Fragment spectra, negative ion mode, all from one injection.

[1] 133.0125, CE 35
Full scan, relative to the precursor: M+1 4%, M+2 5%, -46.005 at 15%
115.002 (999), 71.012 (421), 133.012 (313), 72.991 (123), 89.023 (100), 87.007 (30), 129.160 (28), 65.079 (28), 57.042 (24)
Mass differences fit H2O to 115.002, C2H4O2 to 72.991. RT 22.1 min.

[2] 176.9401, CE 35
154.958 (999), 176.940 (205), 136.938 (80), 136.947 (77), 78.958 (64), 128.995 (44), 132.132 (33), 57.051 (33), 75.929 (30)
Likely inorganic or metal-containing ion. RT 22.3 min.

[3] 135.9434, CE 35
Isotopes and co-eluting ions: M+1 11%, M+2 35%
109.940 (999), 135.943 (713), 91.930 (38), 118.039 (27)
Likely inorganic or metal-containing ion. RT 22.0 min.

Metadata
Source: Homo sapiens
Mass spectrometer: Thermo Q Exactive Orbitrap
Sample metadata: treatment: IL-2 and IL-15 stimulation; material: primary NK cells from blood; time: day 3
Study: Primary human and mouse NK cell metabolomics
